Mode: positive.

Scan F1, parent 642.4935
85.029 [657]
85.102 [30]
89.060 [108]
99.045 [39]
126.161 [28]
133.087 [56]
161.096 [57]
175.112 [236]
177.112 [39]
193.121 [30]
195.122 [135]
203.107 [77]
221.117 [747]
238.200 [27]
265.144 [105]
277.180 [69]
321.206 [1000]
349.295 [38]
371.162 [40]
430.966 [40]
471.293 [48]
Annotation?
C36H68NO8+; most likely C36H64O8 as [M+NH4]+. No structure assigned. Observed at 710 s.
Peaks:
- 265.144 = C15H21O4+
- 221.117 = C13H17O3+
- 203.107 = C13H15O2+
- 195.122 = C8H19O5+
- 175.112 = C12H15O+
- 161.096 = C11H13O+
- 85.029 = C4H5O2+

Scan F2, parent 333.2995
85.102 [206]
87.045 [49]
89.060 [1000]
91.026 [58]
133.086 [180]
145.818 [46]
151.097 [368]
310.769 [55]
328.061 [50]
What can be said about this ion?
[M+H]+ of C19H40O4; a weak lead is 2-[2-(2-tridecoxyethoxy)ethoxy]ethanol, CCCCCCCCCCCCCOCCOCCOCCO or something close to it. Likely class: Organooxygen compounds. Observed at 710 s.
Candidates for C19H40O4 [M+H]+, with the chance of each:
- 0.36 2-[2-(2-tridecoxyethoxy)ethoxy]ethanol, CCCCCCCCCCCCCOCCOCCOCCO
- 0.04 2-[2-[2-(11-methyldodecoxy)ethoxy]ethoxy]ethanol, CC(C)CCCCCCCCCCOCCOCCOCCO
- 0.60 none of these
Peaks:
- 151.097 = C6H15O4+
- 87.045 = C4H7O2+
- 85.102 = C6H13+

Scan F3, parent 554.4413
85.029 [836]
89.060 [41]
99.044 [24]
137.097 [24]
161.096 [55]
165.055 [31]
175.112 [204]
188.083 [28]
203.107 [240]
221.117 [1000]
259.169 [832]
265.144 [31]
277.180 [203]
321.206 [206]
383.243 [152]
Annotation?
C32H60NO6+; most likely C32H56O6 as [M+NH4]+. No structure assigned. This scan alone may not settle the call. Observed at 710 s.
Peaks:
- 383.243 = C21H35O6+
- 259.169 = C17H23O2+
- 221.117 = C13H17O3+
- 203.107 = C13H15O2+
- 175.112 = C12H15O+
- 161.096 = C11H13O+
- 85.029 = C4H5O2+

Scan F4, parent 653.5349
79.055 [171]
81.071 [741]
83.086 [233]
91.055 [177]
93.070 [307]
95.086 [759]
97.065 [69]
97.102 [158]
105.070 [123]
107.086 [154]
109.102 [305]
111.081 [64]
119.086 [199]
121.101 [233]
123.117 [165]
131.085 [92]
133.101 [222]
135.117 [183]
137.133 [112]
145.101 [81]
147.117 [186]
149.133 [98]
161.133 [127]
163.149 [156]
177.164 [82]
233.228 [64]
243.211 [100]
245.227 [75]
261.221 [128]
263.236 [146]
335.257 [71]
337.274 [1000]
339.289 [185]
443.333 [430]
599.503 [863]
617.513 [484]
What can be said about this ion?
Ion formula probably C39H73O7+. Observed at 713 s.
Peaks:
- 245.227 = C18H29+
- 243.211 = C18H27+
- 233.228 = C17H29+
- 177.164 = C13H21+
- 163.149 = C12H19+
- 161.133 = C12H17+
- 149.133 = C11H17+
- 147.117 = C11H15+
- 145.101 = C11H13+
- 137.133 = C10H17+
- 135.117 = C10H15+
- 133.101 = C10H13+
- 131.085 = C10H11+
- 123.117 = C9H15+
- 121.101 = C9H13+
- 119.086 = C9H11+
- 111.081 = C7H11O+
- 109.102 = C8H13+
- 107.086 = C8H11+
- 105.070 = C8H9+
- 97.102 = C7H13+
- 97.065 = C6H9O+
- 95.086 = C7H11+
- 93.070 = C7H9+
- 91.055 = C7H7+
- 83.086 = C6H11+
- 81.071 = C6H9+
- 79.055 = C6H7+

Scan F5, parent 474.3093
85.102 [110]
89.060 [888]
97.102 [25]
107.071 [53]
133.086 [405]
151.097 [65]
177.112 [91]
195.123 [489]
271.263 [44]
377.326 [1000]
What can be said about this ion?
Composition C21H48NO8S+; not identified further. Observed at 713 s.
Peaks:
- 271.263 = C17H35O2+
- 195.123 = C8H19O5+
- 177.112 = C8H17O4+
- 151.097 = C6H15O4+
- 133.086 = C6H13O3+
- 107.071 = C4H11O3+
- 89.060 = C4H9O2+
- 85.102 = C6H13+

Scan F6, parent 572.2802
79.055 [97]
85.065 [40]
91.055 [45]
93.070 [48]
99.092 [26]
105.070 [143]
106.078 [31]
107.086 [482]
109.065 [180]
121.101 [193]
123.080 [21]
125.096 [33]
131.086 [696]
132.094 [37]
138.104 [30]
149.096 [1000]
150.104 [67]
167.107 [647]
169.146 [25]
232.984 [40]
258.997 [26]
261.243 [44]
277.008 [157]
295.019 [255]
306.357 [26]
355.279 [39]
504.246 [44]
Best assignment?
By mass alone: 149.096 C10H13O+, 131.086 C10H11+, 121.101 C9H13+, 109.065 C7H9O+, 107.086 C8H11+, 105.070 C8H9+, 79.055 C6H7+. Observed at 714 s.

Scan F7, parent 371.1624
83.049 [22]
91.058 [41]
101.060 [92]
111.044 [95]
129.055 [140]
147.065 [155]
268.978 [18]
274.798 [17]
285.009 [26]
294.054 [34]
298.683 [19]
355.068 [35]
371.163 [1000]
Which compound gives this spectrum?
Likely siloxane background ion. This scan alone may not settle the call. Observed at 714 s.

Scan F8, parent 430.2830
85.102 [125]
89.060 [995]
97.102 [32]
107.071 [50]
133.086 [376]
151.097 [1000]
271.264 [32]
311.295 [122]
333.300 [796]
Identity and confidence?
Likely 2-[2-(2-tridecoxyethoxy)ethoxy]ethyl hydrogen sulfate, CCCCCCCCCCCCCOCCOCCOCCOS(=O)(=O)O or a close isomer (C19H40O7S, [M+NH4]+). Observed at 714 s.
Candidates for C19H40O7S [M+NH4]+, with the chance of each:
- 0.73 2-[2-(2-tridecoxyethoxy)ethoxy]ethyl hydrogen sulfate, CCCCCCCCCCCCCOCCOCCOCCOS(=O)(=O)O
- 0.27 none of these
Peaks:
- 151.097 = C6H15O4+
- 133.086 = C6H13O3+
- 107.071 = C4H11O3+
- 89.060 = C4H9O2+
- 85.102 = C6H13+

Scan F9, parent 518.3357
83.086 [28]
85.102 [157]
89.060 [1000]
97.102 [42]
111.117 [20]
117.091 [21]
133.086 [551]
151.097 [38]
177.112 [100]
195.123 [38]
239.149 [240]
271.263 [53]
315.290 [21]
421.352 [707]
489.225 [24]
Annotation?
Likely CCCCCCCCCCCCCOCCOCCOCCOCCOCCOS(=O)(=O)O or a close isomer (C23H48O9S, [M+NH4]+). Observed at 716 s.
Candidates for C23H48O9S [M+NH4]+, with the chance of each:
- 0.70 CCCCCCCCCCCCCOCCOCCOCCOCCOCCOS(=O)(=O)O
- 0.30 none of these
Peaks:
- 239.149 = C10H23O6+
- 177.112 = C8H17O4+
- 133.086 = C6H13O3+
- 97.102 = C7H13+
- 89.060 = C4H9O2+
- 85.102 = C6H13+

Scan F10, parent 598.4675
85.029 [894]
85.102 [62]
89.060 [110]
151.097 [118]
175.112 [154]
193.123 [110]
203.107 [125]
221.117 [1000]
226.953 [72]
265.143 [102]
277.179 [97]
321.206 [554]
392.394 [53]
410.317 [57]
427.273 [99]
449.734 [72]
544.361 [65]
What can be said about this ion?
C34H64NO7+; most likely C34H60O7 as [M+NH4]+. No structure assigned. Observed at 718 s.
Peaks:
- 221.117 = C13H17O3+
- 203.107 = C13H15O2+
- 193.123 = C12H17O2+
- 175.112 = C12H15O+
- 151.097 = C6H15O4+
- 85.102 = C6H13+
- 85.029 = C4H5O2+

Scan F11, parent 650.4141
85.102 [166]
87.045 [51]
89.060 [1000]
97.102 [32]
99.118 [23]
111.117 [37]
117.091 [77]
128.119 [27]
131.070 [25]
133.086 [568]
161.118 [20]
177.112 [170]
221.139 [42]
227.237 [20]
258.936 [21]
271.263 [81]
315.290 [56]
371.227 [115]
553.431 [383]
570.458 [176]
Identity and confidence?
[M+NH4]+ of C29H60O12S; a weak lead is CCCCCCCCCCCCCOCCOCCOCCOCCOCCOCCOCCOCCOS(=O)(=O)O or something close to it. Observed at 720 s.
Candidates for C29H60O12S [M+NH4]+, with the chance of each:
- 0.40 CCCCCCCCCCCCCOCCOCCOCCOCCOCCOCCOCCOCCOS(=O)(=O)O
- 0.60 none of these
Peaks:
- 315.290 = C19H39O3+
- 271.263 = C17H35O2+
- 221.139 = C10H21O5+
- 177.112 = C8H17O4+
- 133.086 = C6H13O3+
- 117.091 = C6H13O2+
- 89.060 = C4H9O2+
- 87.045 = C4H7O2+
- 85.102 = C6H13+

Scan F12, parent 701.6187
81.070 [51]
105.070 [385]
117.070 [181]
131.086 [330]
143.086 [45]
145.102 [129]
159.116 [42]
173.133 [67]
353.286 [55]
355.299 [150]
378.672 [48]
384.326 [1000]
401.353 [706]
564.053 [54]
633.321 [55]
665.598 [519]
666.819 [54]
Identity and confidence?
Ion formula probably C44H81N2O4+. Observed at 726 s.

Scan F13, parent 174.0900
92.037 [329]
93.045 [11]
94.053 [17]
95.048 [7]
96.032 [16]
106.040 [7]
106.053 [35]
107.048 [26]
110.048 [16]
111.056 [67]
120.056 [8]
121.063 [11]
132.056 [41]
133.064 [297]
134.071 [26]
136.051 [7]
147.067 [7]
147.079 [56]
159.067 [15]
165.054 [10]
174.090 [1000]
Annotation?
Losses from the precursor: HCN to 147.079. By mass alone: 134.071 C7H8N3+, 132.056 C7H6N3+. Observed at 729 s.

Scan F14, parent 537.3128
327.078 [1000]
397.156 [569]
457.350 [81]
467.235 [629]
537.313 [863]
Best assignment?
C33H46O4P+; most likely C33H45O4P as [M+H]+. No structure assigned. Observed at 740 s.

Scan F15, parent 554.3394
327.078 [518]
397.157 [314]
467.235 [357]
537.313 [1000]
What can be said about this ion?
Ion formula probably C33H49NO4P+. Observed at 740 s.
Candidates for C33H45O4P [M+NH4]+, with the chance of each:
- 0.46 tris[4-(2-methylbutan-2-yl)phenyl] phosphate, CCC(C)(C)c1ccc(OP(=O)(Oc2ccc(C(C)(C)CC)cc2)Oc2ccc(C(C)(C)CC)cc2)cc1
- 0.05 tris(4-pentylphenyl) phosphate, CCCCCc1ccc(OP(=O)(Oc2ccc(CCCCC)cc2)Oc2ccc(CCCCC)cc2)cc1
- 0.49 none of these
Peaks:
- 537.313 = C33H46O4P+ loss of NH3
- 397.157 = C23H26O4P+

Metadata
Source given for the study: environmental samples
Acquired on: Q Exactive
Preparation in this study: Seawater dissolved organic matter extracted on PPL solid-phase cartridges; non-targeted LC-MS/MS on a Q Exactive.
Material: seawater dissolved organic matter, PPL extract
Extract: PPL solid-phase extraction
Setting: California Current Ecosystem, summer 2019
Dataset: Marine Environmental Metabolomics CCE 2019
